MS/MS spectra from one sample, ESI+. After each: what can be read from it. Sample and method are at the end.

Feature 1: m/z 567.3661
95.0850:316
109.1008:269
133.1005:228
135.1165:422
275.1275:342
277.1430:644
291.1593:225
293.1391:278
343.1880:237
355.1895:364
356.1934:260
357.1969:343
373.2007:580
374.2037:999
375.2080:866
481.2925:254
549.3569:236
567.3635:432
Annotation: Likely formula C35H50O6 ([M+H]+, ion C35H51O6+). Estimated probability 0.76. RT 607 s.
Fragment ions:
567.3635 C35H51O6+ (precursor)
549.3569 C35H49O5+ (H2O lost)
481.2925 C30H41O5+ (C5H10O lost)
373.2007 C22H29O5+
355.1895 C22H27O4+
343.1880 C21H27O4+
291.1593 C17H23O4+
277.1430 C16H21O4+
275.1275 C16H19O4+
135.1165 C10H15+
133.1005 C10H13+
109.1008 C8H13+
95.0850 C7H11+

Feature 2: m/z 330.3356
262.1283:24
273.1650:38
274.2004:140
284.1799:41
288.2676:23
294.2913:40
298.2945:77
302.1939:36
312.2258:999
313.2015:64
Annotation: Ion formula probably C20H44NO2+. This scan alone may not settle the call. RT 613 s.

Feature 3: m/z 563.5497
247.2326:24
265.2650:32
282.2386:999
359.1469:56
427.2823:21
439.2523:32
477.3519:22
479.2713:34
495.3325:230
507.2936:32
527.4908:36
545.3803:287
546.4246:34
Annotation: Ion formula probably C36H71N2O2+. This scan alone may not settle the call. Much of the strong signal is not assigned to this ion. RT 614 s.

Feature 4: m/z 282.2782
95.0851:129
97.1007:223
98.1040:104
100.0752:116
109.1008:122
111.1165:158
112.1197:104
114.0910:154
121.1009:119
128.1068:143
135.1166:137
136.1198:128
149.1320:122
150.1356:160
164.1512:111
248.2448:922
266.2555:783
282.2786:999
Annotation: Ion formula C18H36NO+; adduct and structure open. RT 614 s.

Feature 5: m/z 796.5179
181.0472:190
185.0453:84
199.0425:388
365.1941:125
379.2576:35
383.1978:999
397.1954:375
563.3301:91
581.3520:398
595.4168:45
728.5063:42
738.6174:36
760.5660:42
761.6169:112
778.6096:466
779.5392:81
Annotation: Likely Trinactin, CCC1CC2CCC(O2)C(C)C(=O)OC(CC)CC2CCC(O2)C(C)C(=O)OC(CC)CC2CCC(O2)C(C)C(=O)OC(C)CC2CCC(O2)C(C)C(=O)O1 (C43H70O12, [M+NH4]+). This scan alone may not settle the call. Estimated probability 0.74. RT 615 s.
Candidates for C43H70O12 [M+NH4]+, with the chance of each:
Trinactin, CCC1CC2CCC(O2)C(C)C(=O)OC(CC)CC2CCC(O2)C(C)C(=O)OC(CC)CC2CCC(O2)C(C)C(=O)OC(C)CC2CCC(O2)C(C)C(=O)O1, p=74%
CCC1CC2CCC(O2)C(C)C(=O)OC(C)CC2CCC(O2)C(C)C(=O)OC(C(C)C)CC2CCC(O2)C(C)C(=O)OC(C)CC2CCC(O2)C(C)C(=O)O1, p=11%
not listed, p=15%
Fragment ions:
595.4168 C34H59O8+
581.3520 C28H53O12+
397.1954 C31H25+
383.1978 C27H27O2+
365.1941 C20H29O6+

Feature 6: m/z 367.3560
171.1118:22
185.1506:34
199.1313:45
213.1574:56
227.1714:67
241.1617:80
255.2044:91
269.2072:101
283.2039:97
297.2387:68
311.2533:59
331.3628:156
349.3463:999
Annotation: A weak lead: FA 24:1, C24H46O2, [M+H]+. Estimated probability 0.68. RT 606 s.
Fragment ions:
349.3463 C24H45O+ (H2O lost)

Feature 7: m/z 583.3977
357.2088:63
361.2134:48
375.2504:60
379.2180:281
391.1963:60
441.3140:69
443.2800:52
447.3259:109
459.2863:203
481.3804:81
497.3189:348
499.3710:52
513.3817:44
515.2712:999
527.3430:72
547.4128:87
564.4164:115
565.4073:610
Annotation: Ion formula C36H55O6+; adduct and structure open. This scan alone may not settle the call. Much of the strong signal is not assigned to this ion. RT 612 s.

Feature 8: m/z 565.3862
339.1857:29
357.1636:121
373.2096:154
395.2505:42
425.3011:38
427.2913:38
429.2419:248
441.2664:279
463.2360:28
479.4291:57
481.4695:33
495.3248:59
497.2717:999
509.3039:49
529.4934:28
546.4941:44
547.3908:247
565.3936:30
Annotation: Ion formula probably C36H53O5+. This scan alone may not settle the call. Much of the strong signal is not assigned to this ion. RT 608 s.

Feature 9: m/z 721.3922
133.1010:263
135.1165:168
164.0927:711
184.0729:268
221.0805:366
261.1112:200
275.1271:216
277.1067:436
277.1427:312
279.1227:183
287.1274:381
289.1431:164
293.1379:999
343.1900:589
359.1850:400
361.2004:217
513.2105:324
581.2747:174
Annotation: Fragments with one fitting formula: 135.1165 C10H15+, 133.1010 C10H13+. RT 615 s.

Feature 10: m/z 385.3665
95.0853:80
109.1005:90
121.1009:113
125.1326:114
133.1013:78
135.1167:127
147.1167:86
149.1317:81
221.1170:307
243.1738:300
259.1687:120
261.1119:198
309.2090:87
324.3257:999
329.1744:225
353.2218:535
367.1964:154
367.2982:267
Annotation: Ion formula probably C24H49O3+. Another ion of the same compound would help confirm this. RT 613 s.

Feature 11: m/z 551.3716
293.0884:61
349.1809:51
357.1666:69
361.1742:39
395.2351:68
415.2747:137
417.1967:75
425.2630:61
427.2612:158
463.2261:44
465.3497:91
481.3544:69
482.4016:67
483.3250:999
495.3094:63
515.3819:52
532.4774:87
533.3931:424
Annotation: Ion formula probably C35H51O5+. This scan alone may not settle the call. Estimated probability 0.75. RT 609 s.
Fragment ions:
495.3094 C31H43O5+ (C4H8 lost)
483.3250 C34H43O2+ (CH8O3 lost)

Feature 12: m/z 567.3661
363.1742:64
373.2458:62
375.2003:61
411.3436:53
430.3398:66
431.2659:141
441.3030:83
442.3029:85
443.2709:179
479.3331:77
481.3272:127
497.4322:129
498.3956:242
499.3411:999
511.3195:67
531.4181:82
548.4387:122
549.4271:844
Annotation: Ion formula probably C35H51O6+. This scan alone may not settle the call. Much of the strong signal is not assigned to this ion. RT 607 s.

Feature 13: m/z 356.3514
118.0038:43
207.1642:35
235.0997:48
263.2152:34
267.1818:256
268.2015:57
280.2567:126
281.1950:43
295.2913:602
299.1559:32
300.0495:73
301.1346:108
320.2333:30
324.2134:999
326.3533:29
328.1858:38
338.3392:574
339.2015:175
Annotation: Ion formula probably C22H46NO2+. RT 613 s.

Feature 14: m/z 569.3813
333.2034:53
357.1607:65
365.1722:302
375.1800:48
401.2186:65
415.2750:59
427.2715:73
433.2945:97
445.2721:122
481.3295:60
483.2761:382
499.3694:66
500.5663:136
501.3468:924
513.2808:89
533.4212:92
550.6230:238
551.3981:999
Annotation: Ion formula C35H53O6+; adduct and structure open. This scan alone may not settle the call. Much of the strong signal is not assigned to this ion. RT 611 s.

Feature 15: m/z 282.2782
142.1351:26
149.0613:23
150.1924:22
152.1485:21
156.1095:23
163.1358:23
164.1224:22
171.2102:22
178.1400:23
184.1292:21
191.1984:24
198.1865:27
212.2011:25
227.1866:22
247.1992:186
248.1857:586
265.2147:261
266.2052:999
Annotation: Ion formula probably C18H36NO+. This scan alone may not settle the call. Much of the strong signal is not assigned to this ion. RT 614 s.

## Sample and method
Source given for the study: soil microbial community
Instrument: LTQ Orbitrap Velos Pro
Material: arid grassland soil
Treatment: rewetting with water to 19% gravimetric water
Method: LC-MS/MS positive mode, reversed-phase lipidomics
Time: 90 min after wet-up
Study: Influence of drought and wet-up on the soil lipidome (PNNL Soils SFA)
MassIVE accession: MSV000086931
